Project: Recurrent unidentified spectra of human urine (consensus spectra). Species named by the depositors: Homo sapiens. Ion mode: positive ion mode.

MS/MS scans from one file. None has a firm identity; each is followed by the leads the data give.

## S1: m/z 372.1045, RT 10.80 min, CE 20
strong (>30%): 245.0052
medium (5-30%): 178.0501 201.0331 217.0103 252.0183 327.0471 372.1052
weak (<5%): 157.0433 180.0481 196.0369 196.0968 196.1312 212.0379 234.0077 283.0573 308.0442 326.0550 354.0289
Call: Tentative composition C15H22N3O4S2+. Estimated probability 0.58.
Peaks: 178.0501 C9H8NO3+; 196.0968 C10H14NO3+; 212.0379 C9H10NO3S+; 217.0103 C7H9N2O2S2+; 245.0052 C8H9N2O3S2+; 327.0471 C13H15N2O4S2+ loss of C2H7N; 372.1052 C15H22N3O4S2+ precursor

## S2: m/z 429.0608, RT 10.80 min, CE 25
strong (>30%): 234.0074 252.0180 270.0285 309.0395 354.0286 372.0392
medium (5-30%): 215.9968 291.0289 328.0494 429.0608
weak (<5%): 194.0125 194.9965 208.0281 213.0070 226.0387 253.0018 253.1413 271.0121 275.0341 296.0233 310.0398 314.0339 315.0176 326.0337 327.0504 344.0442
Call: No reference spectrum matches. Tentative formulas, best first: C16H17N2O10S+, score 0.11. Mass differences fit C2H5NO2 to 354.0286.

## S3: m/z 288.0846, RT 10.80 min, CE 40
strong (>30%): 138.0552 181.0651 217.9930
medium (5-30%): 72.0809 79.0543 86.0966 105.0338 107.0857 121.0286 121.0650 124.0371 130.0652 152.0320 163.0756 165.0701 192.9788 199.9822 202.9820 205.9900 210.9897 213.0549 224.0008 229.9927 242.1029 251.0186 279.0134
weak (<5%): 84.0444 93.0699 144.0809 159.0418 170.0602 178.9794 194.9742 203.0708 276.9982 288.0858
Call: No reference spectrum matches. Formula: undetermined. Fragments with one fitting formula: 138.0552 C7H8NO2+, 130.0652 C9H8N+, 121.0650 C8H9O+, 107.0857 C8H11+, 86.0966 C5H12N+, 79.0543 C6H7+, 72.0809 C4H10N+.

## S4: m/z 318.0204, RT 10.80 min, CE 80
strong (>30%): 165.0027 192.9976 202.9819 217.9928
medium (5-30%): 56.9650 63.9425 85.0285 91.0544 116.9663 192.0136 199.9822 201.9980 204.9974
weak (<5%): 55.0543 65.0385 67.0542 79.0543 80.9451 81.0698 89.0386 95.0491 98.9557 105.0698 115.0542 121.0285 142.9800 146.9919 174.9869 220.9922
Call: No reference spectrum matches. Formula: undetermined. Fragments with one fitting formula: 91.0544 C7H7+, 85.0285 C4H5O2+.

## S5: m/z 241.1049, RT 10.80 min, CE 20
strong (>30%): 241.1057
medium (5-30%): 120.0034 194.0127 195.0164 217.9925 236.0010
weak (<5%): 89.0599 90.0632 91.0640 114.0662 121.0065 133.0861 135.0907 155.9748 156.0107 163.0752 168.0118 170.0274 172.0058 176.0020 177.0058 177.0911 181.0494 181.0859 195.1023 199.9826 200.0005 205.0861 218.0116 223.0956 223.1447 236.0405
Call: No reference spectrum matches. Formula: undetermined. Mass differences fit H2O to 223.0956. Fragments with one fitting formula: 133.0861 C6H13O3+, 114.0662 C4H8N3O+, 89.0599 C4H9O2+. Often a marker: 89.0599 (polyethylene glycol unit); isomers are possible.

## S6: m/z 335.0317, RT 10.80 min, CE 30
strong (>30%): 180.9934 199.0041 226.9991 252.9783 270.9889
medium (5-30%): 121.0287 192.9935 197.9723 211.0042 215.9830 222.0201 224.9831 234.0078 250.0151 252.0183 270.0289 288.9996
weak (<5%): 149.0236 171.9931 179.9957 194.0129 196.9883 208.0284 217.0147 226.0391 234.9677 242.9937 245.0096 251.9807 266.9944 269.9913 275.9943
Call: Reads as metal adduct ion. This scan alone may not settle the call. Estimated probability 0.75.

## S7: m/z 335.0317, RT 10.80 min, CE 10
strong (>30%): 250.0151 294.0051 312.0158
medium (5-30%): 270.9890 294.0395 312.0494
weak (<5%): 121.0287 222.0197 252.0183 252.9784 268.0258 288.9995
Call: Reads as metal adduct ion. Estimated probability 0.76.

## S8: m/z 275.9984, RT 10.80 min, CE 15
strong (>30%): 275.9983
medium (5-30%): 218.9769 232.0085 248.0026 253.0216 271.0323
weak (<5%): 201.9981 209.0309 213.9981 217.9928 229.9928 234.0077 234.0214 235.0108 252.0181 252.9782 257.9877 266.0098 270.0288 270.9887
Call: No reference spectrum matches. Formula: undetermined. Mass differences fit H2O to 257.9877, CO to 248.0026, CO2 to 232.0085, CH2O2 to 229.9928.

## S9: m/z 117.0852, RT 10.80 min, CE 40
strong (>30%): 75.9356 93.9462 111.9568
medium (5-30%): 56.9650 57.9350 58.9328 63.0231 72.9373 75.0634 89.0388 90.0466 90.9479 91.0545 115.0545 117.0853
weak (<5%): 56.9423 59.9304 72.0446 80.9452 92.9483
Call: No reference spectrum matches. Formula: undetermined.

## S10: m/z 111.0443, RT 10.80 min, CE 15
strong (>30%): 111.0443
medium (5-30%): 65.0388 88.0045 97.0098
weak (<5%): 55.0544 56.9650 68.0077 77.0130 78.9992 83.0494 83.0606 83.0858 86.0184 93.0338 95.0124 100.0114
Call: C6H7O2+; most likely C6H6O2 as [M+H]+. No structure assigned.

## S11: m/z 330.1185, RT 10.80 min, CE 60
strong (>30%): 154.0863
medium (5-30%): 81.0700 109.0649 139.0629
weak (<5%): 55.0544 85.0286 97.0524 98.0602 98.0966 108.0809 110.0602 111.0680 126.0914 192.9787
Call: C14H20NO8+; most likely C14H19NO8 as [M+H]+. No structure assigned. Estimated probability 0.74.
Peaks: 55.0544 C4H7+; 81.0700 C6H9+; 109.0649 C7H9O+; 126.0914 C7H12NO+; 154.0863 C8H12NO2+

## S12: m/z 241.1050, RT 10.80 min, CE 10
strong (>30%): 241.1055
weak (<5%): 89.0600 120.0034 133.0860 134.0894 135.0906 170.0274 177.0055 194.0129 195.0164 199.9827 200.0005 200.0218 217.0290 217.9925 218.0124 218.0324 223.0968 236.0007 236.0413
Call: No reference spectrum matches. Formula: undetermined. Fragments with one fitting formula: 133.0860 C6H13O3+, 89.0600 C4H9O2+. Often a marker: 133.0860 (polyethylene glycol unit), 89.0600 (polyethylene glycol unit); isomers are possible.

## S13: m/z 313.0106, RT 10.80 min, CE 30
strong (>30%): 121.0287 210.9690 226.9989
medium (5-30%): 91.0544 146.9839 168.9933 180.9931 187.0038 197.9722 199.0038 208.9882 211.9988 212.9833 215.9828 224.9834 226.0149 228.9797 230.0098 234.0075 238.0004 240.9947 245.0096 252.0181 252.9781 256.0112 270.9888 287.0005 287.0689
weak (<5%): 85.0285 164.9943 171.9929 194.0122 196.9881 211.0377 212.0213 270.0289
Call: Reads as inorganic or metal-containing ion. This scan alone may not settle the call. Estimated probability 0.78.

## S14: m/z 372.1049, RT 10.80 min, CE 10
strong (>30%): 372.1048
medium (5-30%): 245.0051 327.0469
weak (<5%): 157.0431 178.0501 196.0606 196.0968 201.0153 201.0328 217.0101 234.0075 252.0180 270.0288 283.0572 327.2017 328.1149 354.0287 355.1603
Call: Tentative composition C15H22N3O4S2+. Estimated probability 0.58.
Peaks: 178.0501 C9H8NO3+; 196.0606 C9H10NO4+; 196.0968 C10H14NO3+; 201.0328 C7H9N2O3S+; 245.0051 C8H9N2O3S2+; 283.0572 C12H15N2O2S2+ loss of C3H7NO2; 327.0469 C13H15N2O4S2+ loss of C2H7N; 328.1149 C14H22N3O2S2+ loss of CO2; 372.1048 C15H22N3O4S2+ precursor

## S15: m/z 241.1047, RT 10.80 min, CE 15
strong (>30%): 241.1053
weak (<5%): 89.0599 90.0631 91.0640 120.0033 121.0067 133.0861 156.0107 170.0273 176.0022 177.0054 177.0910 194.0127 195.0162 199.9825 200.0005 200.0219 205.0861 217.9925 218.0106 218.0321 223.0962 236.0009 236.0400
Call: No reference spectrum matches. Formula: undetermined. Fragments with one fitting formula: 133.0861 C6H13O3+, 89.0599 C4H9O2+. Often a marker: 133.0861 (polyethylene glycol unit), 89.0599 (polyethylene glycol unit); isomers are possible.

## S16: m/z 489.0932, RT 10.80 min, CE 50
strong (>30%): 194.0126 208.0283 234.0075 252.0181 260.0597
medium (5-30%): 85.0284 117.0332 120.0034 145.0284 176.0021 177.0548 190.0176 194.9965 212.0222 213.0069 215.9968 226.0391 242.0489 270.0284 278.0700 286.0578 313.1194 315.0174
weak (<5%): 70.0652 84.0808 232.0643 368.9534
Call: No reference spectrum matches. Formula: undetermined. Fragments with one fitting formula: 117.0332 C8H5O+, 85.0284 C4H5O2+.
